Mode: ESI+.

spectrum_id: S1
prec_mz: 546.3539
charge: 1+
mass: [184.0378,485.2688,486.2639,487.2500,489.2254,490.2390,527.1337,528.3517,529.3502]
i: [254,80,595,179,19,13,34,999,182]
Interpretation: Ion formula probably C28H53NO7P+. A better scan would help confirm this. Much of the strong signal is not assigned to this ion. It comes off at 7.3 min.

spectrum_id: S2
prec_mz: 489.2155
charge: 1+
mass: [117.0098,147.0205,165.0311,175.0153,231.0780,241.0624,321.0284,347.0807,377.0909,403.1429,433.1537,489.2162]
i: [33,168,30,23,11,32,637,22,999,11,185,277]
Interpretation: Mass differences fit C4H8 to 433.1537. Tentative formulas, best first: C23H39O7P2+ (100% of fragment height). It comes off at 7.3 min.

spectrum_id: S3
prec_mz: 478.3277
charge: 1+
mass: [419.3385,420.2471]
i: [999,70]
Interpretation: Ion formula C24H49NO6P+; adduct and structure open. A better scan would help confirm this. It comes off at 7.4 min.

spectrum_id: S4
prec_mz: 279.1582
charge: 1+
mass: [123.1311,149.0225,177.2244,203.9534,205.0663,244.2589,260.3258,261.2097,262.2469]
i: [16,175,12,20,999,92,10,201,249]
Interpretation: Likely formula C16H22O4 ([M+H]+, ion C16H23O4+). Much of the strong signal is not assigned to this ion. It comes off at 7.4 min.

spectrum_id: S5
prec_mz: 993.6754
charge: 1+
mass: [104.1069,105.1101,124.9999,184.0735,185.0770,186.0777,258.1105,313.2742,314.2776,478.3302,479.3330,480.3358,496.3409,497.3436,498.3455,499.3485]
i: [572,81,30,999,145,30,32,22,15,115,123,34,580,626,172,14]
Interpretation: Ion formula probably C48H101N2O14P2+. The selected precursor is its M+2 isotope peak. Estimated probability 0.86. It comes off at 7.4 min.

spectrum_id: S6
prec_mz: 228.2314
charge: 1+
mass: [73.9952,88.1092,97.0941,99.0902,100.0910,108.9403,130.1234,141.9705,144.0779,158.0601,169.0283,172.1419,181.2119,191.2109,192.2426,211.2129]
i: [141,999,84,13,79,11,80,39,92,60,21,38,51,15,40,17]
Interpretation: Ion formula probably C14H30NO+. A better scan would help confirm this. It comes off at 7.5 min.

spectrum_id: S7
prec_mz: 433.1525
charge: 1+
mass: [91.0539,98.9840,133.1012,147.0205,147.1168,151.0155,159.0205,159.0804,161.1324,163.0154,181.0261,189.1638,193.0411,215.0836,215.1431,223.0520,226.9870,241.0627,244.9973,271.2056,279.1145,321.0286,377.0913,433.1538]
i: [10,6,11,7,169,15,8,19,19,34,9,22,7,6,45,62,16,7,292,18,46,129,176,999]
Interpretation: Mass differences fit C4H8 to 377.0913. By mass alone: 161.1324 C12H17+, 147.1168 C11H15+. Tentative formulas, best first: C19H31O7P2+ (97% of fragment height). It comes off at 7.5 min.

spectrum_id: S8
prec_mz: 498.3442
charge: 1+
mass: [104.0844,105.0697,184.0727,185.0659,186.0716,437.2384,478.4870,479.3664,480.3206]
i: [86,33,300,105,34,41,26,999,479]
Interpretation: Ion formula probably C24H51NO7P+. The selected precursor is its M+2 isotope peak. It comes off at 7.6 min.

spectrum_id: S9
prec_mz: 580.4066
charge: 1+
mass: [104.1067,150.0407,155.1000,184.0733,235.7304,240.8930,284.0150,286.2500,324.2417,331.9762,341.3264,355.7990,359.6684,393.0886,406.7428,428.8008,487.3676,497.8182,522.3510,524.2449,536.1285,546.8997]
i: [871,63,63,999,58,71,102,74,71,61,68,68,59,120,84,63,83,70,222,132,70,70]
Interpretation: Ion formula probably C28H59N3O7P+. A better scan would help confirm this. Estimated probability 0.72. It comes off at 7.7 min.
Peak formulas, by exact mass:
  m/z 104.1067 C5H14NO+
  m/z 184.0733 C5H15NO4P+
  m/z 324.2417 C14H35N3O3P+
  m/z 487.3676 C26H52N2O4P+ (loss of C2H7NO3)

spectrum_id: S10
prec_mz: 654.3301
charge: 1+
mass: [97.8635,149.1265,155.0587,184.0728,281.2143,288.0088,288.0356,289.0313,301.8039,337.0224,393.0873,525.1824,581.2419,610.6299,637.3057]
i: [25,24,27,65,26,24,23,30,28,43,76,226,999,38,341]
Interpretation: Ion formula probably C33H54NO8P2+. Estimated probability 0.58. It comes off at 7.8 min.
Peak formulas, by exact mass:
  m/z 184.0728 C5H15NO4P+
  m/z 337.0224 C11H15O8P2+
  m/z 393.0873 C15H23O8P2+
  m/z 525.1824 C25H35O8P2+
  m/z 581.2419 C29H43O8P2+ (loss of C4H11N)
  m/z 637.3057 C33H51O8P2+ (loss of NH3)
Structure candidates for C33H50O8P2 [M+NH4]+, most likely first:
  CC(C)(C)c1ccc(OP2(=O)OCC3(CO2)COP(=O)(Oc2ccc(C(C)(C)C)cc2C(C)(C)C)OC3)c(C(C)(C)C)c1: 0.33
  other: 0.67

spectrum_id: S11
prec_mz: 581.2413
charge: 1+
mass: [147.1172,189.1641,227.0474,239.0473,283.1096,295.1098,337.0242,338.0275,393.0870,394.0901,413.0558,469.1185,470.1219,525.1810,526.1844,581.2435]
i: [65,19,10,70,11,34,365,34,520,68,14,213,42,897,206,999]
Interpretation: Mass differences fit C4H8 to 525.1810. By mass alone: 147.1172 C11H15+. It comes off at 7.8 min.

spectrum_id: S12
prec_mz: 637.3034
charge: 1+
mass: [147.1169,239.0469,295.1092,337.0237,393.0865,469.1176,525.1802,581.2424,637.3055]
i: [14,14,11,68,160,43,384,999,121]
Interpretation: Mass differences fit C4H8 to 581.2424. Tentative formulas, best first: C27H50NaO15+ (100% of fragment height). It comes off at 7.9 min.

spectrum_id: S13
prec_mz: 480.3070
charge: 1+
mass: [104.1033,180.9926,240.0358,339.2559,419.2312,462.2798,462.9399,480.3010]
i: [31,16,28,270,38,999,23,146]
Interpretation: Ion formula C23H47NO7P+; adduct and structure open. A better scan would help confirm this. Much of the strong signal is not assigned to this ion. It comes off at 7.9 min.

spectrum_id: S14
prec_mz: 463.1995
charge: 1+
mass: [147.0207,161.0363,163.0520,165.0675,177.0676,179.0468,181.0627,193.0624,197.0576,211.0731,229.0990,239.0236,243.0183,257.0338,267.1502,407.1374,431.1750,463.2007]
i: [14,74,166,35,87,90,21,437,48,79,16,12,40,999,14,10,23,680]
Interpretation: Tentative formulas, best first: C21H37O7P2+ (100% of fragment height). It comes off at 7.9 min.

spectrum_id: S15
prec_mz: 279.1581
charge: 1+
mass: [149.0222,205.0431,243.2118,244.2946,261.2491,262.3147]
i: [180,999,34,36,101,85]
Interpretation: Ion formula probably C16H23O4+. A better scan would help confirm this. Much of the strong signal is not assigned to this ion. It comes off at 8.0 min.

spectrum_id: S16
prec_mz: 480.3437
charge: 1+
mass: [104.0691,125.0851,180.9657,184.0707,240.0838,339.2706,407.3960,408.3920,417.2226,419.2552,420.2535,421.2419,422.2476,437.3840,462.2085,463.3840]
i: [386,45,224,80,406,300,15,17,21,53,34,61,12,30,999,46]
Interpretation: Ion formula probably C24H51NO6P+. A better scan would help confirm this. It comes off at 8.1 min.

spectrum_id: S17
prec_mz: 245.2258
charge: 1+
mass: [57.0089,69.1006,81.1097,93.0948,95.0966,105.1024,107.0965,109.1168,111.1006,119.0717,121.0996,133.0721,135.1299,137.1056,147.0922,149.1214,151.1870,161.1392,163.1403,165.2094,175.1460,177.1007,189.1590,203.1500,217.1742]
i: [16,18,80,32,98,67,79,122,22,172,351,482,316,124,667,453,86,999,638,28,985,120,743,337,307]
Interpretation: Ion formula probably C18H29+. Possibly formed in the source. Much of the strong signal is not assigned to this ion. It comes off at 8.2 min.

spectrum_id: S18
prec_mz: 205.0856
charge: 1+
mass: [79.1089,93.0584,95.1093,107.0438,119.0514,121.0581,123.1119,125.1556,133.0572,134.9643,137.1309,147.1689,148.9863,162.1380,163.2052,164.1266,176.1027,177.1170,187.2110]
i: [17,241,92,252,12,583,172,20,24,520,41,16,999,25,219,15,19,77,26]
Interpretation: Ion formula C12H13O3+; adduct and structure open. A better scan would help confirm this. Much of the strong signal is not assigned to this ion. It comes off at 8.2 min.

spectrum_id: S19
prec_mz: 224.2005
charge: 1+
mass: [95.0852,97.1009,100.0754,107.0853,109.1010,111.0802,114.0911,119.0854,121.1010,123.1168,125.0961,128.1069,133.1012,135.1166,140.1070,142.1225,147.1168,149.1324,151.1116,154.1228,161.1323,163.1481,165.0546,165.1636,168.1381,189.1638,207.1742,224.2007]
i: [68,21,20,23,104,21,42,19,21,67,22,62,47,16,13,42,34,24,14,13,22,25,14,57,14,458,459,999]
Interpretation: A weak lead: FA 14:2 amide, C14H25NO, [M+H]+. Estimated probability 0.72. It comes off at 8.3 min.
Peak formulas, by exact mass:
  m/z 95.0852 C7H11+
  m/z 97.1009 C7H13+
  m/z 100.0754 C5H10NO+
  m/z 107.0853 C8H11+
  m/z 109.1010 C8H13+
  m/z 111.0802 C7H11O+
  m/z 114.0911 C6H12NO+
  m/z 119.0854 C9H11+
  m/z 121.1010 C9H13+
  m/z 123.1168 C9H15+
  m/z 125.0961 C8H13O+ (loss of C6H13N)
  m/z 128.1069 C7H14NO+ (loss of C7H12)
  m/z 142.1225 C8H16NO+ (loss of C6H10)
  m/z 147.1168 C11H15+ (loss of C3H11NO)
  m/z 149.1324 C11H17+ (loss of C3H9NO)
  m/z 161.1323 C12H17+ (loss of C2H9NO)
  m/z 163.1481 C12H19+ (loss of C2H7NO)
  m/z 165.1636 C12H21+ (loss of C2H5NO)
  m/z 189.1638 C14H21+ (loss of H2O + NH3)
  m/z 207.1742 C14H23O+ (loss of NH3)
  m/z 224.2007 C14H26NO+ (precursor)

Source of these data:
Source: Homo sapiens
Study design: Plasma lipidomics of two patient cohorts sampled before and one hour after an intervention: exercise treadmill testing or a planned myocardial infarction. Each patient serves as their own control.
Material: plasma
Method: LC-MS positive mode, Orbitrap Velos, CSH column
Extract: modified Folch chloroform/methanol
Study: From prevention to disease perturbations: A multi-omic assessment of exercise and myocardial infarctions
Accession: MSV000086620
